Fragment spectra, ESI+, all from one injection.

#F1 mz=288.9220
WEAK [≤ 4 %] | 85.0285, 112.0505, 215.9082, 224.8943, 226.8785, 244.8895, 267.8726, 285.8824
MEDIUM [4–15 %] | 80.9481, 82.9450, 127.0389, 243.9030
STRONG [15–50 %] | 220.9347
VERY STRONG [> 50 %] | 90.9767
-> Likely inorganic or metal-containing ion. RT = 14 s

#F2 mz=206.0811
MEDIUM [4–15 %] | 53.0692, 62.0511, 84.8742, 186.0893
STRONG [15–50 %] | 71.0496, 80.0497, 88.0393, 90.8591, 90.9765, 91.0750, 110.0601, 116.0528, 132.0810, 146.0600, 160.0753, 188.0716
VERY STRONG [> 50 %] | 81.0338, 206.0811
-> Ion C11H12NO3+, likely [M+H]+ of C11H11NO3; structure open. RT = 112 s.
Assigned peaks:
- 206.0811 precursor
- 188.0716 C11H10NO2+
- 160.0753 C10H10NO+
- 146.0600 C9H8NO+
- 132.0810 C9H10N+
- 110.0601 C6H8NO+
- 88.0393 C3H6NO2+
- 81.0338 C5H5O+
- 80.0497 C5H6N+
- 71.0496 C4H7O+

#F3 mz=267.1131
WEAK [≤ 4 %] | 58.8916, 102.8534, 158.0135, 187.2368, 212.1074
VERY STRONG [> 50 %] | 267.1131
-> Tentative composition C16H15N2O2+. RT = 259 s

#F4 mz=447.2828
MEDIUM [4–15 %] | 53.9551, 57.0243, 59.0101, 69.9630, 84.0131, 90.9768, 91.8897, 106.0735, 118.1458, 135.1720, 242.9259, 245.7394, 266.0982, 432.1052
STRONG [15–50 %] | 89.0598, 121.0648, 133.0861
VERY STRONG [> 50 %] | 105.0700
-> Fragments with one fitting formula: 133.0861 C6H13O3+, 121.0648 C8H9O+, 105.0700 C8H9+, 89.0598 C4H9O2+. RT = 275 s

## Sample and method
MS platform: Q Exactive
Study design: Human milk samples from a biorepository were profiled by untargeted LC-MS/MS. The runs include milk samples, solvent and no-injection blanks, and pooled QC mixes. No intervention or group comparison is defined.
Run type: pooled QC
Method: pooled QC mix
